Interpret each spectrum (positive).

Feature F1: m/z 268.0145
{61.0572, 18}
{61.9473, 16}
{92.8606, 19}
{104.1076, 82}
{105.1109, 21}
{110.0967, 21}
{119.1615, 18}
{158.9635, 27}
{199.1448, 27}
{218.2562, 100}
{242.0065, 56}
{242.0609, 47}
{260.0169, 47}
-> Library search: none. Formula: undetermined. Eluted at 44 s.

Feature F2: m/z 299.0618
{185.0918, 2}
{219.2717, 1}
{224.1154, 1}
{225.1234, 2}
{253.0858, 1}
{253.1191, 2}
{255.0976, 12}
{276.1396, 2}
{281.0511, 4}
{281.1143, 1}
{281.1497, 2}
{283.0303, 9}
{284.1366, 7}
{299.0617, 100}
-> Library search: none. Formula: undetermined. Precursor loses H2O to 281.0511. Eluted at 119 s.

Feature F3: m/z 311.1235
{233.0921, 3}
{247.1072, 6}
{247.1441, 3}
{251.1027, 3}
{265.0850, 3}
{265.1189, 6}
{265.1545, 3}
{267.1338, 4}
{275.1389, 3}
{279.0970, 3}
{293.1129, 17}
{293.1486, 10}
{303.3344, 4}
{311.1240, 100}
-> The ion is C14H19N2O6+. Eluted at 120 s.

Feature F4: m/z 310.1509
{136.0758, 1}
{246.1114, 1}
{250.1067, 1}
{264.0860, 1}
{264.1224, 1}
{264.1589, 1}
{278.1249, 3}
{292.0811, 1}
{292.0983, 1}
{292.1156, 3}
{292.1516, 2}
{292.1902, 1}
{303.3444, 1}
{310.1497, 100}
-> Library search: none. Formula: undetermined. Precursor loses CH4O to 278.1249. Fragments with one fitting formula: 136.0758 C8H10NO+. Often a marker: 136.0758 (tyrosine immonium); isomers are possible. Eluted at 134 s.

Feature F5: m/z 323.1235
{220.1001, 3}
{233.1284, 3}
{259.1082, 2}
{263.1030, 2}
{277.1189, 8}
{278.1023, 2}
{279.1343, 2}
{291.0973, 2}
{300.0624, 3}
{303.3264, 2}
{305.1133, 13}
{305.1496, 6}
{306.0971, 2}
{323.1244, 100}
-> Likely formula C15H18N2O6 ([M+H]+, ion C15H19N2O6+). Eluted at 147 s.
Peak assignments: 323.1244 = C15H19N2O6+ (precursor); 306.0971 = C15H16NO6+ (NH3 lost); 305.1133 = C15H17N2O5+ (H2O lost); 291.0973 = C14H15N2O5+ (CH4O lost); 279.1343 = C14H19N2O4+ (CO2 lost); 278.1023 = C14H16NO5+ (CH3NO lost); 277.1189 = C14H17N2O4+ (CH2O2 lost); 263.1030 = C13H15N2O4+ (C2H4O2 lost); 259.1082 = C14H15N2O3+ (CH2O2 + H2O lost); 233.1284 = C13H17N2O2+ (C2H2O4 lost)

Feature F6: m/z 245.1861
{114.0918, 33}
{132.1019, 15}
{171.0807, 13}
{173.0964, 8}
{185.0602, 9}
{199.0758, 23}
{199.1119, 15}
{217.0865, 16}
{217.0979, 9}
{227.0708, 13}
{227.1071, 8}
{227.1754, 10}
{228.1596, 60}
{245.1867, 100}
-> Likely formula C12H24N2O3 ([M+H]+, ion C12H25N2O3+). Eluted at 177 s.

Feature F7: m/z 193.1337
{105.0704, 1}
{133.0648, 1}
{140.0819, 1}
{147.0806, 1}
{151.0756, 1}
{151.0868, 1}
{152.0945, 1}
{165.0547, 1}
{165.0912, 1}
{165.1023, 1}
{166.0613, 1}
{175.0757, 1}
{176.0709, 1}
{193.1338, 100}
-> Tentative composition C11H17N2O+. This spectrum alone may not be enough to confirm it. Eluted at 186 s.

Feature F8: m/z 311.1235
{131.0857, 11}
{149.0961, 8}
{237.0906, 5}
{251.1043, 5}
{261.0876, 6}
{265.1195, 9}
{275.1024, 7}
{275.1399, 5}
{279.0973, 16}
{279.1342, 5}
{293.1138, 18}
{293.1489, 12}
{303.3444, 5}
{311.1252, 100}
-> Tentative composition C14H19N2O6+. Eluted at 211 s.
Peak assignments: 311.1252 = C14H19N2O6+ (precursor); 293.1138 = C14H17N2O5+ (H2O lost); 279.0973 = C13H15N2O5+ (CH4O lost); 275.1024 = C14H15N2O4+ (2 H2O lost); 265.1195 = C13H17N2O4+ (CH2O2 lost); 261.0876 = C13H13N2O4+ (CH6O2 lost); 149.0961 = C10H13O+; 131.0857 = C10H11+

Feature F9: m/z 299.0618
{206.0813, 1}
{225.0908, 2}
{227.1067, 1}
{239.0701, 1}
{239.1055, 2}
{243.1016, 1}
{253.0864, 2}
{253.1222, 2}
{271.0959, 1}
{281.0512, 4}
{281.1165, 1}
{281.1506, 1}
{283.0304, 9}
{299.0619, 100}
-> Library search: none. Formula: undetermined. Precursor loses H2O to 281.0512. Eluted at 214 s.

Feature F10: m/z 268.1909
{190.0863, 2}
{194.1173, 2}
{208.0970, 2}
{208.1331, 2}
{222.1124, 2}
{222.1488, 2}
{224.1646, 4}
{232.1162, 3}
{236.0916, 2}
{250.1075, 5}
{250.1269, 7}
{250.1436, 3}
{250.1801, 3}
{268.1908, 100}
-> Likely formula C15H25NO3 ([M+H]+, ion C15H26NO3+). Eluted at 255 s.

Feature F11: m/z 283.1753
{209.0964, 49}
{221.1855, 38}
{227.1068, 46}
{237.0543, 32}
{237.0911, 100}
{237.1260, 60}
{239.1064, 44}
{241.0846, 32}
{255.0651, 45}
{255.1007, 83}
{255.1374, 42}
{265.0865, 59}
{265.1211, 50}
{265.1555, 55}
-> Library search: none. Formula: undetermined. Eluted at 274 s.

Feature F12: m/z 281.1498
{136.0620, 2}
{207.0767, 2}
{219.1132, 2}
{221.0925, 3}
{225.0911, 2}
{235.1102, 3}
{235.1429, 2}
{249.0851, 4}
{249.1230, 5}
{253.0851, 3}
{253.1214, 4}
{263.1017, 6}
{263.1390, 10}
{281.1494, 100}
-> Tentative composition C14H21N2O4+. Another ion of the same compound would help confirm this. Eluted at 285 s.
Peak assignments: 281.1494 = C14H21N2O4+ (precursor); 263.1390 = C14H19N2O3+ (H2O lost); 249.1230 = C13H17N2O3+ (CH4O lost); 221.0925 = C11H13N2O3+ (C3H8O lost); 219.1132 = C12H15N2O2+ (C2H6O2 lost); 207.0767 = C10H11N2O3+ (C4H10O lost)

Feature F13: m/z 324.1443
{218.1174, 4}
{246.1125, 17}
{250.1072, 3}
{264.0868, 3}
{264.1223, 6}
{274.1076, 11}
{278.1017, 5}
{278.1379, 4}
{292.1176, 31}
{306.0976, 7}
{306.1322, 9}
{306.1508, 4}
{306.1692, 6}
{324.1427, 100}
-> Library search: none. Formula candidates: C16H22NO6+ (score 0.93, explains 43%). If right, neutral C16H21NO6, [M+H]+. Under C16H22NO6+: assigned ions: 292.1176 C15H18NO5+, 274.1076 C15H16NO4+, 264.0868 C13H14NO5+, 250.1072 C13H16NO4+, 246.1125 C14H16NO3+, 218.1174 C13H16NO2+. Precursor loses CH4O to 292.1176. Eluted at 297 s.

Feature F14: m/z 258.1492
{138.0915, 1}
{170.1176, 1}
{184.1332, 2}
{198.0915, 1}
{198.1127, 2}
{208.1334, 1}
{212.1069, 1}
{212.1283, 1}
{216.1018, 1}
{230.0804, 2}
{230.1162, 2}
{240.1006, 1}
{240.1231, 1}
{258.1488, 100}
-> Tentative composition C16H20NO2+. Eluted at 300 s.

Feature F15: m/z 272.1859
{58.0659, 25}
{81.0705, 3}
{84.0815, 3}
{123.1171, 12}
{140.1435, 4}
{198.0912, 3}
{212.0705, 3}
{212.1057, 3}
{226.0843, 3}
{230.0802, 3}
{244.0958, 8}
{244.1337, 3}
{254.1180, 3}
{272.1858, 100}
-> Likely formula C14H25NO4 ([M+H]+, ion C14H26NO4+). Eluted at 318 s.
Possible structures for C14H25NO4 [M+H]+ (probability): COC(=O)CCC(=O)OC1CC(C)(C)NC(C)(C)C1, p=0.09; CC1(C)CC(OC(=O)CCCC(=O)O)CC(C)(C)N1, p=0.07; other, p=0.84
Peak assignments: 272.1858 = C14H26NO4+ (precursor); 212.1057 = C11H16O4+•; 140.1435 = C9H18N+; 123.1171 = C9H15+; 84.0815 = C5H10N+; 81.0705 = C6H9+; 58.0659 = C3H8N+

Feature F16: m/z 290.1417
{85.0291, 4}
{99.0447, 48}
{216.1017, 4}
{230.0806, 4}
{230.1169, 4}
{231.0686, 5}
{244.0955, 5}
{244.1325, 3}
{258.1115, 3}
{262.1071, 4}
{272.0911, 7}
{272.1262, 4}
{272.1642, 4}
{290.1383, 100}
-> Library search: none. Formula candidates: C13H24NO4S+ (score 0.26, explains 34%). Precursor loses C3H9N to 231.0686. Fragments with one fitting formula: 99.0447 C5H7O2+, 85.0291 C4H5O2+. Eluted at 323 s.

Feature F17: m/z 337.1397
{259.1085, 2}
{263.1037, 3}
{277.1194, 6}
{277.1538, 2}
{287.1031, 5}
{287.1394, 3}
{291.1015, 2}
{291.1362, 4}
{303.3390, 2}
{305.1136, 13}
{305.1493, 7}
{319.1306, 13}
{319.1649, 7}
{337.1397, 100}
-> Tentative composition C16H21N2O6+. Eluted at 326 s.
Peak assignments: 337.1397 = C16H21N2O6+ (precursor); 319.1306 = C16H19N2O5+ (H2O lost); 305.1136 = C15H17N2O5+ (CH4O lost); 287.1031 = C15H15N2O4+ (CH6O2 lost); 277.1194 = C14H17N2O4+ (C2H4O2 lost); 263.1037 = C13H15N2O4+ (C3H6O2 lost); 259.1085 = C14H15N2O3+ (C2H6O3 lost)

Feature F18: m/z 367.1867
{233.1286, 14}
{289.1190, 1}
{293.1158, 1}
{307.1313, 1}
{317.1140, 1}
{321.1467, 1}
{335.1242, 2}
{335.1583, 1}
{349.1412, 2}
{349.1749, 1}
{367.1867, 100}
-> Tentative composition C18H27N2O6+. Eluted at 339 s.
Peak assignments: 367.1867 = C18H27N2O6+ (precursor); 289.1190 = C15H17N2O4+ (C3H10O2 lost); 233.1286 = C13H17N2O2+

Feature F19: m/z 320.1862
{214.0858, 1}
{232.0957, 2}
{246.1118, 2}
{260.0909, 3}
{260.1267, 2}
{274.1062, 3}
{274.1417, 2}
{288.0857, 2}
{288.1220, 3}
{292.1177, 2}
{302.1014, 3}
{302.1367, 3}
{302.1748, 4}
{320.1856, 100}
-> Tentative composition C18H26NO4+. Eluted at 342 s.

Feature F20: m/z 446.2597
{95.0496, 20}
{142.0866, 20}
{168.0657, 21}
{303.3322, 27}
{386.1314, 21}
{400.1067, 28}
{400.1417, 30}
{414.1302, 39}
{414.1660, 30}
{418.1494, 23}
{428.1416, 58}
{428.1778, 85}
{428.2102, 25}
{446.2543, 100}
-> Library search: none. Formula: undetermined. Fragments with one fitting formula: 168.0657 C8H10NO3+, 142.0866 C7H12NO2+, 95.0496 C6H7O+. Eluted at 344 s.

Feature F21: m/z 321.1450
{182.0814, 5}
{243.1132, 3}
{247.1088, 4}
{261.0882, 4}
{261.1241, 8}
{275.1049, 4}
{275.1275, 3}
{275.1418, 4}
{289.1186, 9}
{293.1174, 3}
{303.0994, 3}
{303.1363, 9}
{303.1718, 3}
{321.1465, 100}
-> The ion is C16H21N2O5+. Eluted at 347 s.
Peak assignments: 321.1465 = C16H21N2O5+ (precursor); 289.1186 = C15H17N2O4+ (CH4O lost); 261.1241 = C14H17N2O3+ (C2H4O2 lost); 261.0882 = C13H13N2O4+ (C3H8O lost); 247.1088 = C13H15N2O3+ (C3H6O2 lost); 243.1132 = C14H15N2O2+ (C2H6O3 lost); 182.0814 = C9H12NO3+

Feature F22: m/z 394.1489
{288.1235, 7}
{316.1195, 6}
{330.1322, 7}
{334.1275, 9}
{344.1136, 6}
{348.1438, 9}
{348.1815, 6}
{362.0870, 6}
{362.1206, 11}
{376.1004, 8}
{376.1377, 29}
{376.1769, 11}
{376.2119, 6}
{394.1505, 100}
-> Tentative composition C19H24NO8+. Eluted at 355 s.
Peak assignments: 394.1505 = C19H24NO8+ (precursor); 348.1438 = C18H22NO6+ (CH2O2 lost); 344.1136 = C18H18NO6+ (CH6O2 lost); 330.1322 = C15H22O8+•; 316.1195 = C17H18NO5+ (C2H6O3 lost); 288.1235 = C16H18NO4+

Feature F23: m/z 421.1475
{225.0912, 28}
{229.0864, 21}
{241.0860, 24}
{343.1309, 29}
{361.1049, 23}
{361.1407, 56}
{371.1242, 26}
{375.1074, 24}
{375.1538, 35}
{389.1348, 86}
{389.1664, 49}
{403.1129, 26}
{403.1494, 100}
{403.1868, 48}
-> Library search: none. Formula: undetermined. Precursor loses C2H6O to 375.1074. Eluted at 358 s.

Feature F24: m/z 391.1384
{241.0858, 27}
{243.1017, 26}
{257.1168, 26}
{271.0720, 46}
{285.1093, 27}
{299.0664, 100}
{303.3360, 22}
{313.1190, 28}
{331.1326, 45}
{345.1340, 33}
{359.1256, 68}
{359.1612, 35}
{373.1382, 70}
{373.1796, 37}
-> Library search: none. Formula: undetermined. Precursor loses CH2O2 to 345.1340. Eluted at 359 s.

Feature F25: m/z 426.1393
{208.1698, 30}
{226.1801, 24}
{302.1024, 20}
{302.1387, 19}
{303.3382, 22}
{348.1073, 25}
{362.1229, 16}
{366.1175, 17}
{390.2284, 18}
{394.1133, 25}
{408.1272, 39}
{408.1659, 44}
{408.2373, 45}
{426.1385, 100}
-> Tentative composition C19H24NO10+. Eluted at 361 s.

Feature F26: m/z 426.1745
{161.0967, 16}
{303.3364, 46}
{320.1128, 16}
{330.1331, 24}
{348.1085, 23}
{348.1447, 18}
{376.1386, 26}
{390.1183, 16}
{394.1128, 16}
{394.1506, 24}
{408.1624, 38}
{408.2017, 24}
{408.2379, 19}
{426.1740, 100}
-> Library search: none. Formula: undetermined. Eluted at 376 s.

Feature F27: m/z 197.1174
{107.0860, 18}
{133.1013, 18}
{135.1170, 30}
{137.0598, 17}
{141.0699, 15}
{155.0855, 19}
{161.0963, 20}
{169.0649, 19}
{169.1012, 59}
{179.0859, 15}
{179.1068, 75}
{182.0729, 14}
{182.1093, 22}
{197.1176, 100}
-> [M+H]+ of C11H16O3, probably Loliolide, CC1(C)CC(O)CC2(C)OC(=O)C=C12. Eluted at 386 s.
Possible structures for C11H16O3 [M+H]+ (probability): Loliolide, CC1(C)CC(O)CC2(C)OC(=O)C=C12, p=0.77; other, p=0.23
Peak assignments: 197.1176 = C11H17O3+ (precursor); 179.1068 = C11H15O2+ (H2O lost); 161.0963 = C11H13O+ (2 H2O lost); 137.0598 = C8H9O2+ (C3H8O lost); 135.1170 = C10H15+ (CH2O3 lost); 133.1013 = C10H13+ (CH2O2 + H2O lost); 107.0860 = C8H11+ (C3H6O3 lost)

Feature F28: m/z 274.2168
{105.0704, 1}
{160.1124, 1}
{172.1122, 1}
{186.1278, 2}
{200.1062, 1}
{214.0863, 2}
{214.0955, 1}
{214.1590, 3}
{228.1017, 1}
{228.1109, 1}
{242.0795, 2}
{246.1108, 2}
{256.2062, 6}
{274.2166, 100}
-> Likely formula C18H27NO ([M+H]+, ion C18H28NO+). Eluted at 402 s.

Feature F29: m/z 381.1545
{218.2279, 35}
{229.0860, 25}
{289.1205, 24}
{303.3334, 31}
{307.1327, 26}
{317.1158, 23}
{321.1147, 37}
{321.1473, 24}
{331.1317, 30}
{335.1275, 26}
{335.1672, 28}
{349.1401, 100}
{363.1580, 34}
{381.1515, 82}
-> Tentative composition C19H25O8+. Another ion of the same compound would help confirm this. Eluted at 415 s.

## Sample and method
Listed for the study as a whole: Synechococcus, environmental samples
Mass spectrometer: Orbitrap QExactive HF
Preparation in this study: Solid-phase extracted DOM and algal extracts, reversed-phase LC, Orbitrap Q Exactive HF, positive mode MS2.
Material: mixture of algal extract and marine DOM
Study: DOM Interlab-LCMS 2021 - lab15
